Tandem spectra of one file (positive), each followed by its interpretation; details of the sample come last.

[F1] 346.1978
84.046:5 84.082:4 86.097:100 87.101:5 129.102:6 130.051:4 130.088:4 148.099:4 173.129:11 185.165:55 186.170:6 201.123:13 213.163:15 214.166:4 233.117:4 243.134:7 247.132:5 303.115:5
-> Likely formula C15H27N3O6 ([M+H]+, ion C15H28N3O6+). Class: Polypeptides. Confidence 0.94. Eluted at 39 s.
Annotated peaks: 243.134 C11H19N2O4+; 201.123 C9H17N2O3+; 185.165 C10H21N2O+; 173.129 C8H17N2O2+; 129.102 C6H13N2O+; 86.097 C5H12N+
Possible structures for C15H27N3O6 [M+H]+ (probability): Leu-Val-Asp, CC(C)CC(N)C(=O)NC(C(=O)NC(CC(=O)O)C(=O)O)C(C)C 0.30; Ile-Val-Asp, CCC(C)C(N)C(=O)NC(C(=O)NC(CC(=O)O)C(=O)O)C(C)C 0.10; none of these 0.60

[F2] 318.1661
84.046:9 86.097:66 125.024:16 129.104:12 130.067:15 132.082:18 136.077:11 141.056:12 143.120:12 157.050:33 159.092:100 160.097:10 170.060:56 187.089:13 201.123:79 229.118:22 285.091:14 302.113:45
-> Likely formula C13H23N3O6 ([M+H]+, ion C13H24N3O6+). A better scan would help confirm this. Confidence 0.91. Eluted at 41 s.
Annotated peaks: 229.118 C10H17N2O4+ (C3H7NO2 lost); 201.123 C9H17N2O3+; 170.060 C11H8NO+; 159.092 C10H11N2+; 157.050 C7H9O4+; 125.024 C6H5O3+; 86.097 C5H12N+

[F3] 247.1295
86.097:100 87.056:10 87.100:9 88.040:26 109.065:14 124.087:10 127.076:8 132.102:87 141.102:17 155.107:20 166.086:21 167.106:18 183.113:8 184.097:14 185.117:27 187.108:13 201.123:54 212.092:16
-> Likely formula C10H18N2O5 ([M+H]+, ion C10H19N2O5+). Confidence 0.98. Eluted at 49 s.
Annotated peaks: 212.092 C10H14NO4+ (H2O + NH3 lost); 201.123 C9H17N2O3+ (CH2O2 lost); 187.108 C8H15N2O3+ (C2H4O2 lost); 184.097 C9H14NO3+ (CH5NO2 lost); 183.113 C9H15N2O2+ (CH2O2 + H2O lost); 166.086 C9H12NO2+ (CH7NO3 lost); 155.107 C9H15O2+ (CH4N2O3 lost); 141.102 C7H13N2O+; 132.102 C6H14NO2+; 127.076 C7H11O2+; 109.065 C7H9O+; 88.040 C3H6NO2+; 87.056 C3H7N2O+; 86.097 C5H12N+
Possible structures for C10H18N2O5 [M+H]+ (probability): aspartylleucine, CC(C)CC(NC(=O)C(N)CC(=O)O)C(=O)O 0.30; Asp-Ile, CCC(C)C(NC(=O)C(N)CC(=O)O)C(=O)O 0.23; none of these 0.47

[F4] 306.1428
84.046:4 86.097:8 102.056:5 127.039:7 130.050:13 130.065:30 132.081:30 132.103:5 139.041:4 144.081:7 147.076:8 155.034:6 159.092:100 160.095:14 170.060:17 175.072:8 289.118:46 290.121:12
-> Likely formula C15H19N3O4 ([M+H]+, ion C15H20N3O4+). Confidence 0.75. Eluted at 50 s.
Annotated peaks: 289.118 C15H17N2O4+ (NH3 lost); 175.072 C6H11N2O4+; 170.060 C11H8NO+; 159.092 C10H11N2+; 155.034 C7H7O4+; 147.076 C5H11N2O3+; 144.081 C10H10N+; 132.081 C9H10N+; 130.065 C9H8N+; 130.050 C5H8NO3+; 127.039 C6H7O3+; 86.097 C5H12N+

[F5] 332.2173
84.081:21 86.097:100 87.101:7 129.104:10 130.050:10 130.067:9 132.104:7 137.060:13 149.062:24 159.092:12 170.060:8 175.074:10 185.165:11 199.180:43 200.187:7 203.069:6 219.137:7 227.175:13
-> Likely formula C15H29N3O5 ([M+H]+, ion C15H30N3O5+). Confidence 0.83. Eluted at 51 s.
Annotated peaks: 227.175 C12H23N2O2+; 219.137 C14H19O2+; 199.180 C11H23N2O+; 185.165 C10H21N2O+; 170.060 C11H8NO+; 159.092 C10H11N2+; 137.060 C8H9O2+; 130.050 C5H8NO3+; 86.097 C5H12N+; 84.081 C5H10N+
Possible structures for C15H29N3O5 [M+H]+ (probability): Leu-Leu-Ser, CC(C)CC(N)C(=O)NC(CC(C)C)C(=O)NC(CO)C(=O)O 0.19; Leu-Ser-Leu, CC(C)CC(N)C(=O)NC(CO)C(=O)NC(CC(C)C)C(=O)O 0.08; Ile-Ile-Ser, CCC(C)C(N)C(=O)NC(C(=O)NC(CO)C(=O)O)C(C)CC 0.07; Ile-Ser-Ile, CCC(C)C(N)C(=O)NC(CO)C(=O)NC(C(=O)O)C(C)CC 0.07; Ile-Leu-Ser, CCC(C)C(N)C(=O)NC(CC(C)C)C(=O)NC(CO)C(=O)O 0.06; none of these 0.53

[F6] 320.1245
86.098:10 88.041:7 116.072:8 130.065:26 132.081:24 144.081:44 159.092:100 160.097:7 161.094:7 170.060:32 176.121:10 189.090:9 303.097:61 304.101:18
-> [M+H]+ of C15H17N3O5; a weak lead is Tryptophyl-Aspartate, NC(Cc1c[nH]c2ccccc12)C(=O)NC(CC(=O)O)C(=O)O or something close to it. Confidence 0.70. Eluted at 54 s.
Annotated peaks: 303.097 C15H15N2O5+ (NH3 lost); 170.060 C11H8NO+; 159.092 C10H11N2+; 144.081 C10H10N+; 132.081 C9H10N+; 130.065 C9H8N+
Possible structures for C15H17N3O5 [M+H]+ (probability): Tryptophyl-Aspartate, NC(Cc1c[nH]c2ccccc12)C(=O)NC(CC(=O)O)C(=O)O 0.70; none of these 0.30

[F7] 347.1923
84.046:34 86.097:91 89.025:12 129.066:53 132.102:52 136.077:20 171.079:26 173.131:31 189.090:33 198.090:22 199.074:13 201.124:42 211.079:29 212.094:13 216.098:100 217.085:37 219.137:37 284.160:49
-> Tentative composition C14H27N4O6+. Confidence 0.79. Eluted at 55 s.
Annotated peaks: 284.160 C13H22N3O4+ (CH5NO2 lost); 219.137 C12H17N3O+•; 217.085 C11H11N3O2+•; 216.098 C8H14N3O4+; 212.094 C13H12N2O+•; 201.124 C9H17N2O3+; 199.074 C11H9N3O+•; 198.090 C11H10N4+•; 189.090 C10H11N3O+•; 171.079 C10H9N3+•; 132.102 C6H14NO2+; 129.066 C5H9N2O2+; 86.097 C5H12N+

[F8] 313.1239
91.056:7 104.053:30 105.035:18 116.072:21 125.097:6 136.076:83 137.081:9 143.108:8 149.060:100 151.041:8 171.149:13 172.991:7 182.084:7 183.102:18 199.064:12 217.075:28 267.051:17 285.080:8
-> No formula scored well. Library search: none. Eluted at 61 s.

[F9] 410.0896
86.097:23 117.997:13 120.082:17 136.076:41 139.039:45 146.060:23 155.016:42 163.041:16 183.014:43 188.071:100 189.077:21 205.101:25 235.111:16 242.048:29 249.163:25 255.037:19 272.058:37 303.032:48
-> Low-mass fragments fit 139.039 C7H7O3+, 136.076 C8H10NO+, 86.097 C5H12N+. Commonly read as 136.076 (tyrosine immonium), 86.097 (leucine or isoleucine immonium), though other structures fit. No formula scored well. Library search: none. Eluted at 65 s.

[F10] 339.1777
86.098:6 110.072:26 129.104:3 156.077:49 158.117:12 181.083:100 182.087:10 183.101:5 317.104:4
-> Tentative composition C16H28NaO6+. This ion alone may not settle the call. Confidence 0.66. Eluted at 74 s.
Annotated peaks: 183.101 C10H15O3+; 181.083 C8H14NaO3+

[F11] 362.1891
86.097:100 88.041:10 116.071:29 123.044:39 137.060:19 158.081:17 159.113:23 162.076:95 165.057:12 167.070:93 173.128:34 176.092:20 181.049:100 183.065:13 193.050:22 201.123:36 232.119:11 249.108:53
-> Low-mass fragments fit 159.113 C7H15N2O2+, 158.081 C7H12NO3+, 123.044 C7H7O2+, 116.071 C5H10NO2+, 86.097 C5H12N+. Commonly read as 86.097 (leucine or isoleucine immonium), though other structures fit. No formula scored well. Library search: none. Eluted at 103 s.

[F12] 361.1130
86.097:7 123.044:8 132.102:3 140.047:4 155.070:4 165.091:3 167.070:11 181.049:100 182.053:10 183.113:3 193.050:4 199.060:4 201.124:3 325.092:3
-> [M+H]+ of C15H20O10; a weak lead is COc1cc(C(=O)OCC2OC(O)C(O)C(O)C2O)cc(OC)c1O or something close to it. Confidence 0.50. Eluted at 109 s.
Annotated peaks: 193.050 C10H9O4+; 181.049 C9H9O4+; 167.070 C9H11O3+; 155.070 C8H11O3+; 123.044 C7H7O2+
Possible structures for C15H20O10 [M+H]+ (probability): COc1cc(C(=O)OCC2OC(O)C(O)C(O)C2O)cc(OC)c1O 0.29; none of these 0.71

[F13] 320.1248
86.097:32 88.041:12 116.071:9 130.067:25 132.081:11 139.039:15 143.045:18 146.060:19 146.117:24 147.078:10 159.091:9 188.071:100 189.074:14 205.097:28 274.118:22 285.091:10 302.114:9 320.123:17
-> [M+H]+ of C15H17N3O5; a weak lead is aspartyltryptophan, NC(CC(=O)O)C(=O)NC(Cc1c[nH]c2ccccc12)C(=O)O or something close to it. Confidence 0.52. Eluted at 109 s.
Annotated peaks: 320.123 C15H18N3O5+ (precursor); 302.114 C15H16N3O4+ (H2O lost); 274.118 C14H16N3O3+ (CH2O2 lost); 205.097 C11H13N2O2+; 188.071 C11H10NO2+; 159.091 C10H11N2+; 146.060 C9H8NO+; 143.045 C5H7N2O3+; 139.039 C7H7O3+; 132.081 C9H10N+; 116.071 C5H10NO2+; 86.097 C5H12N+
Possible structures for C15H17N3O5 [M+H]+ (probability): aspartyltryptophan, NC(CC(=O)O)C(=O)NC(Cc1c[nH]c2ccccc12)C(=O)O 0.52; NC(CC(=O)NC(Cc1c[nH]c2ccccc12)C(=O)O)C(=O)O 0.04; none of these 0.44

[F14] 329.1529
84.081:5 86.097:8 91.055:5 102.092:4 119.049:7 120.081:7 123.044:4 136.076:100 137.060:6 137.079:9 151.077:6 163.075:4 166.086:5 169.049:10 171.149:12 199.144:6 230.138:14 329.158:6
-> Low-mass fragments fit 171.149 C9H19N2O+, 136.076 C8H10NO+, 120.081 C8H10N+, 91.055 C7H7+, 86.097 C5H12N+. Commonly read as 136.076 (tyrosine immonium), though other structures fit. Candidate ion formulas, none certain: C15H25N2O4S+ 0.39. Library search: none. Eluted at 125 s.

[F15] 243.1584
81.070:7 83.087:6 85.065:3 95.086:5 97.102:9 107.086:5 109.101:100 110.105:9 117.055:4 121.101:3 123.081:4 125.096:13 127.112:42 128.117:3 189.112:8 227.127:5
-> Likely formula C13H22O4 ([M+H]+, ion C13H23O4+). Confidence 0.79. Eluted at 208 s.
Annotated peaks: 227.127 C12H19O4+ (CH4 lost); 189.112 C9H17O4+ (C4H6 lost); 127.112 C8H15O+; 109.101 C8H13+; 107.086 C8H11+; 97.102 C7H13+; 95.086 C7H11+; 81.070 C6H9+

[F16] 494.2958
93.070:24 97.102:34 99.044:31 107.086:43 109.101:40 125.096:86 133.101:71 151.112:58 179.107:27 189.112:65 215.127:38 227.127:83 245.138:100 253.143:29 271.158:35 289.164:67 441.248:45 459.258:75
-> Tentative composition C23H44NO10+. Eluted at 230 s.
Annotated peaks: 459.258 C23H39O9+ (H2O + NH3 lost); 441.248 C23H37O8+ (2 H2O + NH3 lost); 253.143 C14H21O4+; 245.138 C12H21O5+; 227.127 C12H19O4+; 215.127 C11H19O4+; 189.112 C9H17O4+; 179.107 C11H15O2+; 151.112 C10H15O+; 133.101 C10H13+; 109.101 C8H13+; 107.086 C8H11+; 99.044 C5H7O2+; 97.102 C7H13+; 93.070 C7H9+

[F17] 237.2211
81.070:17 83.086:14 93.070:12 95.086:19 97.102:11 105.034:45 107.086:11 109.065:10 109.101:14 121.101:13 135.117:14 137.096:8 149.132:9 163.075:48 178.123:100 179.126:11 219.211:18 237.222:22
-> Likely formula C16H28O ([M+H]+, ion C16H29O+). Eluted at 247 s.

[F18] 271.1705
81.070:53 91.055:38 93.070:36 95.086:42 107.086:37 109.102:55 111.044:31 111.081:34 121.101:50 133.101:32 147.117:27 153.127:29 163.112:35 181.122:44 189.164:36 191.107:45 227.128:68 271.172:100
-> Low-mass fragments fit 163.112 C11H15O+, 153.127 C10H17O+, 147.117 C11H15+, 133.101 C10H13+, 121.101 C9H13+, 111.081 C7H11O+, 111.044 C6H7O2+, 109.102 C8H13+, 107.086 C8H11+, 95.086 C7H11+, 93.070 C7H9+, 91.055 C7H7+, 81.070 C6H9+. Commonly read as 91.055 (benzyl or tropylium), though other structures fit. No formula scored well. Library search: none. Eluted at 250 s.

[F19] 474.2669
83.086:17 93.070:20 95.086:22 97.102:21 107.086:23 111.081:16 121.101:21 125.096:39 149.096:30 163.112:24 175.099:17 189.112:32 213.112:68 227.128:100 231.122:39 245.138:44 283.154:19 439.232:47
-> Low-mass fragments fit 163.112 C11H15O+, 149.096 C10H13O+, 121.101 C9H13+, 111.081 C7H11O+, 107.086 C8H11+, 97.102 C7H13+, 95.086 C7H11+, 93.070 C7H9+, 83.086 C6H11+. No formula scored well. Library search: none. Eluted at 250 s.

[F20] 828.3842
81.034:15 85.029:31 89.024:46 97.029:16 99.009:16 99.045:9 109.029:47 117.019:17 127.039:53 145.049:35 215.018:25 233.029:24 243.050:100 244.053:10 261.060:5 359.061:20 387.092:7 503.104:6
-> Tentative composition C36H62NO20+. Confidence 0.63. Eluted at 253 s.
Annotated peaks: 387.092 C16H19O11+; 359.061 C14H15O11+; 261.060 C10H13O8+; 243.050 C10H11O7+; 233.029 C8H9O8+; 215.018 C8H7O7+; 145.049 C6H9O4+; 127.039 C6H7O3+; 117.019 C4H5O4+; 109.029 C6H5O2+; 99.045 C5H7O2+; 97.029 C5H5O2+; 89.024 C3H5O3+; 85.029 C4H5O2+; 81.034 C5H5O+

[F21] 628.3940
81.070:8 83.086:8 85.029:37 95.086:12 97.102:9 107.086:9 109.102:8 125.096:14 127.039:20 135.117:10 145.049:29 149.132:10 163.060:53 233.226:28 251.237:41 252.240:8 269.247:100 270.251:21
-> Low-mass fragments fit 149.132 C11H17+, 135.117 C10H15+, 127.039 C6H7O3+, 109.102 C8H13+, 107.086 C8H11+, 97.102 C7H13+, 95.086 C7H11+, 85.029 C4H5O2+, 83.086 C6H11+, 81.070 C6H9+. No formula scored well. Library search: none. Eluted at 260 s.

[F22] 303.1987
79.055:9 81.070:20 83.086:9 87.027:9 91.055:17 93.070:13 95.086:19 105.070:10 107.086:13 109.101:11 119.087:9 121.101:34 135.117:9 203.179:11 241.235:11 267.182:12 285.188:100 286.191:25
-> Tentative composition C16H31O3S+. Confidence 0.69. Eluted at 268 s.
Annotated peaks: 285.188 C16H29O2S+ (H2O lost); 203.179 C15H23+; 135.117 C10H15+; 121.101 C9H13+; 109.101 C8H13+; 107.086 C8H11+; 105.070 C8H9+; 95.086 C7H11+; 93.070 C7H9+; 91.055 C7H7+; 87.027 C4H7S+; 83.086 C6H11+; 81.070 C6H9+; 79.055 C6H7+

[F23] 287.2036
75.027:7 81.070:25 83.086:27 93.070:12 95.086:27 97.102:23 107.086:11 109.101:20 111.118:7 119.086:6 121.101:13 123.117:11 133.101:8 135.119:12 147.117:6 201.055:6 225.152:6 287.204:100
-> Candidate ion formulas, none certain: C16H31O2S+ 0.77. If C16H31O2S+: assigned ions: 147.117 C11H15+, 133.101 C10H13+, 123.117 C9H15+, 121.101 C9H13+, 119.086 C9H11+, 109.101 C8H13+, 107.086 C8H11+, 97.102 C7H13+, 95.086 C7H11+, 93.070 C7H9+, 83.086 C6H11+, 81.070 C6H9+, 75.027 C3H7S+. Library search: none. Eluted at 280 s.

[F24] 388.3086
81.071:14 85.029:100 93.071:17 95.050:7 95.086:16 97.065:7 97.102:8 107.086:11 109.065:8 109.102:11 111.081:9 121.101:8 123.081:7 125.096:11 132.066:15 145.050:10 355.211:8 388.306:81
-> Low-mass fragments fit 132.066 C5H10NO3+, 121.101 C9H13+, 111.081 C7H11O+, 109.102 C8H13+, 109.065 C7H9O+, 107.086 C8H11+, 97.102 C7H13+, 97.065 C6H9O+, 95.086 C7H11+, 95.050 C6H7O+, 93.071 C7H9+, 85.029 C4H5O2+, 81.071 C6H9+. No formula scored well. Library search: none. Eluted at 281 s.

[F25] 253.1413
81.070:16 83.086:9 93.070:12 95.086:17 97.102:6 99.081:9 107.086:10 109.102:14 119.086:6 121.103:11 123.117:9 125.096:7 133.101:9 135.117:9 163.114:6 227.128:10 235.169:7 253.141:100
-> [M+Na]+ of C12H22O4; a weak lead is Diethyl suberate, CCOC(=O)CCCCCCC(=O)OCC or something close to it. This ion alone may not settle the call. Confidence 0.51. Eluted at 296 s.
Annotated peaks: 253.141 C12H22NaO4+ (precursor); 135.117 C10H15+; 133.101 C10H13+; 123.117 C9H15+; 119.086 C9H11+; 109.102 C8H13+; 107.086 C8H11+; 99.081 C6H11O+; 97.102 C7H13+; 95.086 C7H11+; 93.070 C7H9+; 83.086 C6H11+; 81.070 C6H9+

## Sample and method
Listed for the study as a whole: Homo sapiens, environmental samples
Mass spectrometer: Orbitrap (Q-Exactive)
Preparation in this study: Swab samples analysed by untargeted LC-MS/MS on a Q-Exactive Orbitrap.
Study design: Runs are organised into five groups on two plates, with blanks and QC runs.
Material: swab
